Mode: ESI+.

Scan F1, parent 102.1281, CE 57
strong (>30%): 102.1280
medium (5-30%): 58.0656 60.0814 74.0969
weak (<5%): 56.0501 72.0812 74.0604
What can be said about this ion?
Ion formula C6H16N+; adduct and structure open. Class: Organonitrogen compounds. This scan alone may not settle the call. Estimated probability 0.95. Retention 70 s.
Assigned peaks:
  58.0656 C3H8N+ (loss of C3H8)
  60.0814 C3H10N+ (loss of C3H6)
  72.0812 C4H10N+ (loss of C2H6)
  74.0969 C4H12N+ (loss of C2H4)
  102.1280 C6H16N+ (precursor)

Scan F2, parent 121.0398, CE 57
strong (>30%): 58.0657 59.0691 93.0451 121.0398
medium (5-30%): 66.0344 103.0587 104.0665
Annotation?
Ion formula C6H5N2O+; adduct and structure open. This ion alone may not settle the call. The spectrum may be mixed. Retention 65 s.

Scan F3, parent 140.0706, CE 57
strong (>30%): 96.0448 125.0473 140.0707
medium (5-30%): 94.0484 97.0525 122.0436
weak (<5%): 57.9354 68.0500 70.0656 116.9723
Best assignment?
Ion formula C7H10NO2+; adduct and structure open. This scan alone may not settle the call. Estimated probability 0.98. Retention 67 s.
Assigned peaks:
  68.0500 C4H6N+ (loss of C3H4O2)
  70.0656 C4H8N+ (loss of C3H2O2)
  96.0448 C5H6NO+ (loss of C2H4O)
  125.0473 C6H7NO2+•
  140.0707 C7H10NO2+ (precursor)

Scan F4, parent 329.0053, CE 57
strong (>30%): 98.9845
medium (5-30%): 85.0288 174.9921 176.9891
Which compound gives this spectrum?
Tentative composition C9H19Cl3O4P+. The selected precursor is its M+2 isotope peak. Retention 68 s.

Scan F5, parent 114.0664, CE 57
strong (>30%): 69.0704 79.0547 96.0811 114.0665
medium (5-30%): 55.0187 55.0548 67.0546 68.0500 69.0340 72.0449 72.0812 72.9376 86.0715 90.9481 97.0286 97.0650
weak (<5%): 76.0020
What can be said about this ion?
Ion formula C4H8N3O+; adduct and structure open. The spectrum may be mixed. Retention 63 s.

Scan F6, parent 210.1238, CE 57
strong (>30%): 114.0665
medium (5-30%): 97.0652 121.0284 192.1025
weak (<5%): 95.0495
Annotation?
Tentative composition C10H16N3O2+. Estimated probability 0.73. Retention 63 s.
Assigned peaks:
  95.0495 C6H7O+ (loss of C4H9N3O)
  97.0652 C6H9O+ (loss of C4H7N3O)
  114.0665 C4H8N3O+ (loss of C6H8O)
  121.0284 C7H5O2+ (loss of C3H11N3)

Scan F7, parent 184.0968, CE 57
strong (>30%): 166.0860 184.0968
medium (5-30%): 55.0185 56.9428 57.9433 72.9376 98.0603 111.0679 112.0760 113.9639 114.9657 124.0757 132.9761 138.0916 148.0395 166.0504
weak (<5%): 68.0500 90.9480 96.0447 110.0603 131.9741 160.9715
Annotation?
Tentative composition C9H14NO3+. Estimated probability 0.86. Retention 72 s.
Assigned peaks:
  55.0185 C3H3O+ (loss of C6H11NO2)
  68.0500 C4H6N+ (loss of C5H8O3)
  96.0447 C5H6NO+ (loss of C4H8O2)
  98.0603 C5H8NO+ (loss of C4H6O2)
  110.0603 C6H8NO+ (loss of C3H6O2)
  112.0760 C6H10NO+ (loss of C3H4O2)
  124.0757 C7H10NO+ (loss of C2H4O2)
  138.0916 C8H12NO+ (loss of CH2O2)
  166.0860 C9H12NO2+ (loss of H2O)
  184.0968 C9H14NO3+ (precursor)

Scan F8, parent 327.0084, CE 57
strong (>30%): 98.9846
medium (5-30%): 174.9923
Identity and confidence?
Tentative composition C9H19Cl3O4P+. Retention 67 s.

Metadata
MS platform: Thermo Q Exactive HF hybrid Orbitrap
Preparation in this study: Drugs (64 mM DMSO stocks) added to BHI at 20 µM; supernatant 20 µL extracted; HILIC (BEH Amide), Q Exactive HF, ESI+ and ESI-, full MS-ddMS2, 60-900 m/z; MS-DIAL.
Sample: material: bacterial growth medium; run type: medium control; medium: Brain Heart Infusion; chromatography: HILIC; ACQUITY UPLC BEH Amide (150 x 2.1mm,1.7um)
Data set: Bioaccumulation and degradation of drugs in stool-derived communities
